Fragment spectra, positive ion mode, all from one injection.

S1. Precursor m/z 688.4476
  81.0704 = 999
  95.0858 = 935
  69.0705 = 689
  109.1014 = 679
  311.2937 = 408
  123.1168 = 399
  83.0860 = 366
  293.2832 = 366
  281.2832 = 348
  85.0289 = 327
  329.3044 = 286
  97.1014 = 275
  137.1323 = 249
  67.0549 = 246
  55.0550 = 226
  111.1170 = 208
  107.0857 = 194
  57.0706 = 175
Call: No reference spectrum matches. Formula: undetermined. By mass alone: 137.1323 C10H17+, 123.1168 C9H15+, 111.1170 C8H15+, 109.1014 C8H13+, 107.0857 C8H11+, 97.1014 C7H13+, 95.0858 C7H11+, 85.0289 C4H5O2+, 83.0860 C6H11+, 81.0704 C6H9+. Collision energy 27.5.

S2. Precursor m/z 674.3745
  85.0289 = 999 <C4H5O2+>
  297.2206 = 403 <C21H29O+>
  315.2310 = 295
  97.0287 = 286 <C5H5O2+>
  145.0494 = 251 <C6H9O4+>
  127.0390 = 204 <C6H7O3+>
  159.1165 = 194 <C12H15+>
  69.0341 = 193 <C4H5O+>
  81.0704 = 193 <C6H9+>
  147.1167 = 184 <C11H15+>
  145.1012 = 164 <C11H13+>
  105.0701 = 146 <C8H9+>
  95.0859 = 139 <C7H11+>
  133.1010 = 138 <C10H13+>
  107.0858 = 135 <C8H11+>
  119.0855 = 130 <C9H11+>
  87.0445 = 120 <C4H7O2+>
  93.0701 = 112 <C7H9+>
Call: Tentatively CC(=O)C1CCC2(O)C3CC=C4CC(OC5OC(CO)C(OC6OC(CO)C(O)C(O)C6O)C(O)C5O)CCC4(C)C3CCC12C or a related isomer (C33H52O13, [M+NH4]+). Class: Steroids and steroid derivatives. (p = 0.50). Collision energy 27.5.

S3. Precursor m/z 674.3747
  85.0289 = 999 <C4H5O2+>
  297.2207 = 829 <C21H29O+>
  159.1166 = 373 <C12H15+>
  97.0287 = 287 <C5H5O2+>
  145.0494 = 241 <C6H9O4+>
  315.2310 = 240 <C21H31O2+>
  279.2102 = 231 <C21H27+>
  69.0341 = 214 <C4H5O+>
  127.0390 = 200 <C6H7O3+>
  147.1167 = 181 <C11H15+>
  145.1010 = 168 <C11H13+>
  157.1010 = 137 <C12H13+>
  105.0702 = 132 <C8H9+>
  95.0859 = 129 <C7H11+>
  81.0703 = 128 <C6H9+>
  107.0859 = 122 <C8H11+>
  223.1480 = 117 <C17H19+>
  109.0286 = 110 <C6H5O2+>
Call: Tentatively CC(=O)C1CCC2(O)C3CC=C4CC(OC5OC(CO)C(OC6OC(CO)C(O)C(O)C6O)C(O)C5O)CCC4(C)C3CCC12C or a related isomer (C33H52O13, [M+NH4]+). (p = 0.50). Collision energy 27.5.

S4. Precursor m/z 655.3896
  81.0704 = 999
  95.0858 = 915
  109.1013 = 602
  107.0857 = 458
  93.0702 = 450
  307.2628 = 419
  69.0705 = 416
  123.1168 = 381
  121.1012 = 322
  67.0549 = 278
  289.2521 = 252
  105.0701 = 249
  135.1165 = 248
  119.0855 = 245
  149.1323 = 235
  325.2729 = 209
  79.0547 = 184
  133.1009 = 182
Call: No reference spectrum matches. Formula candidates: C31H59O14+, score 0.74; C35H61O7P2+, score 0.17. Top candidate: [M+H]+ of C31H58O14. Assuming C31H59O14+: main product ions: 325.2729 C20H37O3+, 307.2628 C20H35O2+, 289.2521 C20H33O+, 149.1323 C11H17+, 135.1165 C10H15+, 133.1009 C10H13+, 123.1168 C9H15+, 121.1012 C9H13+, 119.0855 C9H11+, 109.1013 C8H13+, 107.0857 C8H11+, 105.0701 C8H9+, 95.0858 C7H11+, 93.0702 C7H9+, 81.0704 C6H9+, 79.0547 C6H7+, 69.0705 C5H9+, 67.0549 C5H7+. Collision energy 27.5.

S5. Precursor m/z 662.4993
  81.0704 = 999 <C6H9+>
  67.0549 = 965 <C5H7+>
  93.0702 = 889 <C7H9+>
  79.0548 = 818 <C6H7+>
  95.0858 = 664 <C7H11+>
  91.0546 = 654 <C7H7+>
  335.2582 = 550 <C21H35O3+>
  105.0703 = 481 <C8H9+>
  107.0860 = 450 <C8H11+>
  55.0552 = 413 <C4H7+>
  119.0856 = 350 <C9H11+>
  69.0705 = 326 <C5H9+>
  529.3905 = 307 <C33H53O5+>
  131.0857 = 296 <C10H11+>
  133.1011 = 271 <C10H13+>
  117.0698 = 265 <C9H9+>
  57.0342 = 243 <C3H5O+>
  121.1010 = 129 <C9H13+>
Call: Ion formula probably C39H68NO7+. (p = 0.59). Collision energy 27.5.

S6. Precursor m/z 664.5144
  67.0549 = 999 <C5H7+>
  81.0703 = 960 <C6H9+>
  337.2730 = 634 <C21H37O3+>
  93.0701 = 611 <C7H9+>
  79.0547 = 562 <C6H7+>
  91.0546 = 560 <C7H7+>
  95.0858 = 538 <C7H11+>
  105.0699 = 459 <C8H9+>
  55.0550 = 450 <C4H7+>
  69.0705 = 437 <C5H9+>
  107.0859 = 375 <C8H11+>
  119.0854 = 370 <C9H11+>
  611.4641 = 348
  349.2368 = 293 <C21H33O4+>
  275.1992 = 290
  121.1005 = 256 <C9H13+>
  109.1012 = 221 <C8H13+>
  227.1273 = 216 <C12H19O4+>
Call: Ion formula probably C39H70NO7+. Collision energy 27.5.

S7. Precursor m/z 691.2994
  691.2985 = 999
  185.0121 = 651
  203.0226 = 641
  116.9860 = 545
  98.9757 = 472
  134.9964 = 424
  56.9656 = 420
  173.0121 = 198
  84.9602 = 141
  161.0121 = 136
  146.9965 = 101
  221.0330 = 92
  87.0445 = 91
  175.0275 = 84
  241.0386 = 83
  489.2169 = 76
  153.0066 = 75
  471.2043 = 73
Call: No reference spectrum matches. Formula: undetermined. By mass alone: 87.0445 C4H7O2+. Collision energy 27.5.

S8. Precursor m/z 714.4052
  373.2363 = 999
  391.2466 = 935
  107.0857 = 814 <C8H11+>
  113.0598 = 595 <C6H9O2+>
  145.1009 = 592 <C11H13+>
  355.2257 = 431
  95.0494 = 407 <C6H7O+>
  173.0957 = 373 <C12H13O+>
  131.0853 = 358 <C10H11+>
  337.2151 = 357
  67.0549 = 292 <C5H7+>
  105.0700 = 261 <C8H9+>
  253.1944 = 235 <C19H25+>
  147.1165 = 230 <C11H15+>
  191.1061 = 223 <C12H15O2+>
  159.1165 = 199 <C12H15+>
  69.0341 = 184 <C4H5O+>
  79.0546 = 183 <C6H7+>
Call: Likely formula C36H56O13 ([M+NH4]+, ion C36H60NO13+). (p = 0.98). Collision energy 27.5.
Possible structures for C36H56O13 [M+NH4]+ (probability): 0.17 Periplocin, COC1CC(OC2CCC3(C)C4CCC5(C)C(C6=CC(=O)OC6)CCC5(O)C4CCC3(O)C2)OC(C)C1OC1OC(CO)C(O)C(O)C1O; 0.05 COC1CC(OC2CCC3(C)C(CCC(=O)C3CCC3(C)C(O)CCC3C3=CC(=O)OC3)C2)OC(C)C1OC1OC(CO)C(O)C(O)C1O; 0.78 something else

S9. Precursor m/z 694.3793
  113.0599 = 999 <C6H9O2+>
  371.2209 = 353 <C23H31O4+>
  95.0495 = 329 <C6H7O+>
  67.0549 = 250 <C5H7+>
  85.0653 = 231 <C5H9O+>
  145.0858 = 206 <C7H13O3+>
  69.0341 = 183 <C4H5O+>
  85.0288 = 178 <C4H5O2+>
  71.0497 = 171 <C4H7O+>
  59.0499 = 91 <C3H7O+>
  57.0707 = 58 <C4H9+>
  87.0445 = 56 <C4H7O2+>
  97.0648 = 51 <C6H9O+>
  57.0343 = 48 <C3H5O+>
  97.0286 = 48 <C5H5O2+>
  145.0495 = 48 <C6H9O4+>
Call: Tentatively COC1CC(OC2CCC3(C)C(CCC45OC46CC=C(C4=CC(=O)OC4)C6(C)CCC35)C2)OC(C)C1OC1OC(CO)C(O)C(O)C1O or a related isomer (C36H52O12, [M+NH4]+). (p = 0.51). Collision energy 27.5.
Possible structures for C36H52O12 [M+NH4]+ (probability): 0.39 COC1CC(OC2CCC3(C)C(CCC45OC46CC=C(C4=CC(=O)OC4)C6(C)CCC35)C2)OC(C)C1OC1OC(CO)C(O)C(O)C1O; 0.61 something else

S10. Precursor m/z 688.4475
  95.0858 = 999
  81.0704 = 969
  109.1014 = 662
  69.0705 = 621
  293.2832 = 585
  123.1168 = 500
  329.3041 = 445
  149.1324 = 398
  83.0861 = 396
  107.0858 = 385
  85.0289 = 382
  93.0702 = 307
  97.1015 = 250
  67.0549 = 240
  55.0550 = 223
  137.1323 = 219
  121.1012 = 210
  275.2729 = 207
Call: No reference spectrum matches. Formula candidates: C32H66NO14+, score 0.57. Top candidate: [M+NH4]+ of C32H62O14. Assuming C32H66NO14+: peaks explained: 329.3041 C20H41O3+, 293.2832 C20H37O+, 275.2729 C20H35+, 149.1324 C11H17+, 137.1323 C10H17+, 123.1168 C9H15+, 121.1012 C9H13+, 109.1014 C8H13+, 107.0858 C8H11+, 97.1015 C7H13+, 95.0858 C7H11+, 93.0702 C7H9+, 85.0289 C4H5O2+, 83.0861 C6H11+, 81.0704 C6H9+, 69.0705 C5H9+, 67.0549 C5H7+, 55.0550 C4H7+. Collision energy 27.5.

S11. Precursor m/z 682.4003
  371.2784 = 999 <C21H39O5+>
  109.1014 = 622 <C8H13+>
  81.0704 = 527 <C6H9+>
  147.1167 = 507 <C11H15+>
  353.2682 = 471 <C21H37O4+>
  69.0705 = 395 <C5H9+>
  335.2574 = 388 <C21H35O3+>
  123.1168 = 379 <C9H15+>
  151.1116 = 359 <C10H15O+>
  107.0857 = 319 <C8H11+>
  105.0699 = 282 <C8H9+>
  193.1223 = 268 <C12H17O2+>
  95.0859 = 261 <C7H11+>
  133.1009 = 260 <C10H13+>
  165.1271 = 245 <C11H17O+>
  121.1010 = 228 <C9H13+>
  69.0342 = 222 <C4H5O+>
  93.0702 = 198 <C7H9+>
Call: Likely formula C32H56O14 ([M+NH4]+, ion C32H60NO14+). (p = 0.75). Collision energy 27.5.

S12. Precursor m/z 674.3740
  85.0289 = 999 <C4H5O2+>
  297.2206 = 735 <C21H29O+>
  333.2415 = 659 <C21H33O3+>
  315.2311 = 605 <C21H31O2+>
  95.0858 = 278 <C7H11+>
  97.0287 = 276 <C5H5O2+>
  279.2102 = 260 <C21H27+>
  81.0704 = 242 <C6H9+>
  159.1166 = 239 <C12H15+>
  69.0341 = 223 <C4H5O+>
  127.0389 = 210 <C6H7O3+>
  145.0494 = 205 <C6H9O4+>
  85.0653 = 181 <C5H9O+>
  113.0598 = 172 <C6H9O2+>
  67.0549 = 153 <C5H7+>
  145.1007 = 147 <C11H13+>
  133.1011 = 145 <C10H13+>
  107.0858 = 144 <C8H11+>
Call: Tentatively CC(=O)C1CCC2(O)C3CC=C4CC(OC5OC(CO)C(OC6OC(CO)C(O)C(O)C6O)C(O)C5O)CCC4(C)C3CCC12C or a related isomer (C33H52O13, [M+NH4]+). Class: Steroids and steroid derivatives. (p = 0.50). Collision energy 27.5.

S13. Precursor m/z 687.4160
  81.0704 = 999 <C6H9+>
  95.0859 = 829 <C7H11+>
  109.1014 = 672 <C8H13+>
  69.0705 = 420 <C5H9+>
  123.1168 = 409 <C9H15+>
  107.0857 = 400 <C8H11+>
  93.0702 = 310 <C7H9+>
  309.2783 = 299 <C20H37O2+>
  327.2888 = 284 <C20H39O3+>
  121.1011 = 280 <C9H13+>
  345.2996 = 256 <C20H41O4+>
  67.0549 = 244 <C5H7+>
  291.2678 = 229 <C20H35O+>
  149.1323 = 227 <C11H17+>
  85.0288 = 215 <C4H5O2+>
  135.1166 = 196 <C10H15+>
  55.0550 = 163 <C4H7+>
  83.0860 = 154 <C6H11+>
Call: Ion formula probably C32H63O15+. (p = 0.81). Collision energy 27.5.

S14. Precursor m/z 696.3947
  113.0598 = 999 <C6H9O2+>
  95.0494 = 327 <C6H7O+>
  373.2365 = 290 <C23H33O4+>
  69.0341 = 241 <C4H5O+>
  85.0652 = 222 <C5H9O+>
  67.0549 = 213 <C5H7+>
  145.0857 = 202 <C7H13O3+>
  71.0498 = 183 <C4H7O+>
  85.0290 = 176 <C4H5O2+>
  59.0498 = 74 <C3H7O+>
  97.0650 = 74 <C6H9O+>
  97.0286 = 69 <C5H5O2+>
  57.0706 = 59 <C4H9+>
  87.0445 = 56 <C4H7O2+>
  145.0490 = 49 <C6H9O4+>
  127.0392 = 46 <C6H7O3+>
Call: Tentatively COC1CC(OC2CCC3(C)C(CCC45CCC(C6=CC(=O)OC6)C(C)(CCC43)C5=O)C2)OC(C)C1OC1OC(CO)C(O)C(O)C1O or a related isomer (C36H54O12, [M+NH4]+). (p = 0.52). Collision energy 27.5.

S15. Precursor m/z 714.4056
  87.0445 = 999 <C4H7O2+>
  85.0289 = 585 <C4H5O2+>
  357.2418 = 436 <C23H33O3+>
  85.0653 = 394 <C5H9O+>
  339.2313 = 349 <C23H31O2+>
  375.2522 = 245 <C23H35O4+>
  83.0496 = 241 <C5H7O+>
  111.0443 = 227 <C6H7O2+>
  129.0546 = 134 <C6H9O3+>
  107.0859 = 108 <C8H11+>
  81.0704 = 104 <C6H9+>
  55.0551 = 102 <C4H7+>
  99.0444 = 101 <C5H7O2+>
  143.0701 = 101 <C7H11O3+>
  113.0599 = 100 <C6H9O2+>
  59.0499 = 93 <C3H7O+>
  69.0341 = 92 <C4H5O+>
  105.0703 = 90 <C8H9+>
Call: Likely Odorobioside G, COC1C(O)C(OC2CCC3(C)C(CCC4C3CCC3(C)C(C5=CC(=O)OC5)CCC43O)C2)OC(C)C1OC1OC(CO)C(O)C(O)C1O or a close isomer (C36H56O13, [M+NH4]+). Class: Steroids and steroid derivatives. (p = 0.89). Collision energy 27.5.
Possible structures for C36H56O13 [M+NH4]+ (probability): 0.12 Odorobioside G, COC1C(O)C(OC2CCC3(C)C(CCC4C3CCC3(C)C(C5=CC(=O)OC5)CCC43O)C2)OC(C)C1OC1OC(CO)C(O)C(O)C1O; 0.04 COC1C(O)C(COC2C(O)OC(C)C(O)C2O)OC(OC2CCC3(C)C(CCC4C3CCC3(C)C(C5=CC(=O)OC5)CCC43O)C2)C1O; 0.03 COC1C(O)C(C)OC(OCC2OC(OC3CCC4(C)C(CCC5C4CCC4(C)C(C6=CC(=O)OC6)CCC54O)C3)C(O)C(O)C2O)C1O; 0.03 Neoodorobioside, COC1C(O)C(C)OC(OC2CCC3(C)C(CCC4C3CCC3(C)C(C5=CC(=O)OC5)CCC43O)C2)C1OC1OC(CO)C(O)C(O)C1O; 0.78 something else

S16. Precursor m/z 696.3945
  113.0598 = 999 <C6H9O2+>
  373.2365 = 480 <C23H33O4+>
  95.0494 = 340 <C6H7O+>
  67.0549 = 261 <C5H7+>
  85.0652 = 236 <C5H9O+>
  85.0288 = 197 <C4H5O2+>
  145.0857 = 189 <C7H13O3+>
  69.0341 = 180 <C4H5O+>
  71.0497 = 159 <C4H7O+>
  355.2260 = 116 <C23H31O3+>
  97.0651 = 78 <C6H9O+>
  337.2155 = 76 <C23H29O2+>
  97.0286 = 66 <C5H5O2+>
  59.0499 = 65 <C3H7O+>
  87.0446 = 49 <C4H7O2+>
  57.0342 = 48 <C3H5O+>
  145.0494 = 45 <C6H9O4+>
  517.3159 = 45 <C30H45O7+>
Call: Tentatively COC1CC(OC2CCC3(C)C(CCC45CCC(C6=CC(=O)OC6)C(C)(CCC43)C5=O)C2)OC(C)C1OC1OC(CO)C(O)C(O)C1O or a related isomer (C36H54O12, [M+NH4]+). (p = 0.52). Collision energy 27.5.

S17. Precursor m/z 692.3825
  113.0598 = 999 <C6H9O2+>
  95.0494 = 992 <C6H7O+>
  81.0339 = 891 <C5H5O+>
  495.2940 = 849 <C27H43O8+>
  67.0549 = 700 <C5H7+>
  387.2159 = 650
  285.1686 = 648
  91.0546 = 605 <C7H7+>
  193.1223 = 583 <C12H17O2+>
  81.0704 = 546 <C6H9+>
  477.2839 = 522
  211.1323 = 495 <C12H19O3+>
  105.0701 = 480 <C8H9+>
  79.0547 = 454 <C6H7+>
  93.0701 = 422 <C7H9+>
  85.0288 = 386 <C4H5O2+>
  83.0496 = 371 <C5H7O+>
  83.0860 = 356 <C6H11+>
Call: Tentatively the lipid MGDG 24:4;O4 (C33H54O14, [M+NH4]+). (p = 0.55). Collision energy 27.5.

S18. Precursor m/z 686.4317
  327.2887 = 999 <C20H39O3+>
  57.0707 = 597 <C4H9+>
  71.0862 = 481 <C5H11+>
  345.2991 = 394 <C20H41O4+>
  95.0860 = 339 <C7H11+>
  85.1017 = 275 <C6H13+>
  81.0704 = 248 <C6H9+>
  61.0291 = 195 <C2H5O2+>
  85.0291 = 194 <C4H5O2+>
  253.2519 = 189 <C17H33O+>
  67.0550 = 166 <C5H7+>
  109.1013 = 158 <C8H13+>
  91.0393 = 153 <C3H7O3+>
  83.0861 = 147 <C6H11+>
  69.0705 = 146 <C5H9+>
  97.1013 = 120 <C7H13+>
  97.0288 = 91 <C5H5O2+>
  57.0342 = 78 <C3H5O+>
Call: Ion formula probably C32H64NO14+. Collision energy 27.5.

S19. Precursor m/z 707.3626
  373.2366 = 999 <C23H33O4+>
  355.2261 = 756 <C23H31O3+>
  337.2155 = 743 <C23H29O2+>
  105.0702 = 273 <C8H9+>
  119.0856 = 222 <C9H11+>
  93.0702 = 217 <C7H9+>
  107.0857 = 212 <C8H11+>
  159.1167 = 208 <C12H15+>
  81.0704 = 203 <C6H9+>
  147.1167 = 187 <C11H15+>
  145.1011 = 177 <C11H13+>
  91.0546 = 173 <C7H7+>
  143.0855 = 171 <C11H11+>
  175.0752 = 168 <C11H11O2+>
  85.0290 = 165 <C4H5O2+>
  131.0855 = 164 <C10H11+>
  161.1325 = 158 <C12H17+>
  133.1011 = 157 <C10H13+>
Call: Likely formula C37H54O13 ([M+H]+, ion C37H55O13+). (p = 0.73). Collision energy 27.5.

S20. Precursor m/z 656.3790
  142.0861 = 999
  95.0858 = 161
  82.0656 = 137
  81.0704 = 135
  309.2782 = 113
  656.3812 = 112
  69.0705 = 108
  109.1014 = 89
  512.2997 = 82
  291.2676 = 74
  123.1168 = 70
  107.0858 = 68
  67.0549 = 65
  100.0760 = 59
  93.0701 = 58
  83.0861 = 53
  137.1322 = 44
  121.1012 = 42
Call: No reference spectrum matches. Formula candidates: C37H54NO9+, score 0.63. Assuming C37H54NO9+: assigned ions: 512.2997 C30H42NO6+, 309.2782 C20H37O2+, 291.2676 C20H35O+, 137.1322 C10H17+, 123.1168 C9H15+, 121.1012 C9H13+, 109.1014 C8H13+, 107.0858 C8H11+, 95.0858 C7H11+, 93.0701 C7H9+, 83.0861 C6H11+, 81.0704 C6H9+, 69.0705 C5H9+, 67.0549 C5H7+. Collision energy 27.5.

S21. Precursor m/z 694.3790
  113.0598 = 999 <C6H9O2+>
  95.0494 = 326 <C6H7O+>
  371.2207 = 288 <C23H31O4+>
  85.0652 = 238 <C5H9O+>
  67.0549 = 216 <C5H7+>
  145.0857 = 199 <C7H13O3+>
  71.0497 = 171 <C4H7O+>
  85.0288 = 167 <C4H5O2+>
  69.0341 = 166 <C4H5O+>
  59.0499 = 90 <C3H7O+>
  97.0651 = 60 <C6H9O+>
  87.0444 = 54 <C4H7O2+>
  175.0751 = 49 <C11H11O2+>
  57.0706 = 48 <C4H9+>
  97.0286 = 45 <C5H5O2+>
  145.0493 = 43 <C6H9O4+>
Call: Tentatively COC1CC(OC2CCC3(C)C(CCC45OC46CC=C(C4=CC(=O)OC4)C6(C)CCC35)C2)OC(C)C1OC1OC(CO)C(O)C(O)C1O or a related isomer (C36H52O12, [M+NH4]+). (p = 0.51). Collision energy 27.5.
Possible structures for C36H52O12 [M+NH4]+ (probability): 0.39 COC1CC(OC2CCC3(C)C(CCC45OC46CC=C(C4=CC(=O)OC4)C6(C)CCC35)C2)OC(C)C1OC1OC(CO)C(O)C(O)C1O; 0.61 something else

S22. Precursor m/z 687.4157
  81.0704 = 999 <C6H9+>
  95.0858 = 798 <C7H11+>
  109.1013 = 691 <C8H13+>
  69.0705 = 474 <C5H9+>
  345.2990 = 403 <C20H41O4+>
  309.2780 = 389 <C20H37O2+>
  93.0702 = 361 <C7H9+>
  123.1167 = 349 <C9H15+>
  107.0857 = 338 <C8H11+>
  327.2885 = 294 <C20H39O3+>
  121.1011 = 283 <C9H13+>
  149.1322 = 252 <C11H17+>
  291.2677 = 239 <C20H35O+>
  135.1165 = 224 <C10H15+>
  85.0288 = 209 <C4H5O2+>
  67.0549 = 192 <C5H7+>
  83.0861 = 152 <C6H11+>
  79.0547 = 148 <C6H7+>
Call: Ion formula probably C32H63O15+. (p = 0.81). Collision energy 27.5.

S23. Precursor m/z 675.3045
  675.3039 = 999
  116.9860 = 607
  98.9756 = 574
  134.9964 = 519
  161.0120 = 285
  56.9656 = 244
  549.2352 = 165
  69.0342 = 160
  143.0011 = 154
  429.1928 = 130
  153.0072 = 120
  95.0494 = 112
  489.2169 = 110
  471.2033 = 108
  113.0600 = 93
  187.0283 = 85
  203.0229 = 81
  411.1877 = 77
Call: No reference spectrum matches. Formula: undetermined. By mass alone: 113.0600 C6H9O2+, 95.0494 C6H7O+. Collision energy 27.5.

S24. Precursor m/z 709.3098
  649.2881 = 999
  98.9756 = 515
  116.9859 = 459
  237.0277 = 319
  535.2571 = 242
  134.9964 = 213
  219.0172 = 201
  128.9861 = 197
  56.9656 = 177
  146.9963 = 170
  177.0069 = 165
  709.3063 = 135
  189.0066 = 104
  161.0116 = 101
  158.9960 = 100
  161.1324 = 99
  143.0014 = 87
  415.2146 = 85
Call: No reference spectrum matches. Formula: undetermined. Losses from the precursor: C2H4O2 to 649.2881. By mass alone: 161.1324 C12H17+. Collision energy 27.5.

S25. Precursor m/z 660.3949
  85.0289 = 999 <C4H5O2+>
  283.2414 = 679 <C21H31+>
  165.0908 = 361 <C10H13O2+>
  145.0494 = 284 <C6H9O4+>
  301.2518 = 278 <C21H33O+>
  97.0287 = 268 <C5H5O2+>
  187.1477 = 253 <C14H19+>
  127.0389 = 225 <C6H7O3+>
  159.1167 = 205 <C12H15+>
  81.0704 = 194 <C6H9+>
  69.0342 = 191 <C4H5O+>
  147.1167 = 161 <C11H15+>
  161.1323 = 160 <C12H17+>
  95.0859 = 150 <C7H11+>
  109.1014 = 132 <C8H13+>
  133.1009 = 121 <C10H13+>
  97.1013 = 114 <C7H13+>
  135.1165 = 113 <C10H15+>
Call: Tentatively CC(OC1OC(CO)C(O)C(O)C1O)C1CCC2C3CC=C4CC(OC5OC(CO)C(O)C(O)C5O)CCC4(C)C3CCC12C or a related isomer (C33H54O12, [M+NH4]+). Class: Steroids and steroid derivatives. (p = 0.50). Collision energy 27.5.

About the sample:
Species named by the depositors: Crataegus pinnatifida
Instrument: Q Exactive
Title: Reference metabolome of Crataegus pinnatifida, several tissues, redundant spectra removed
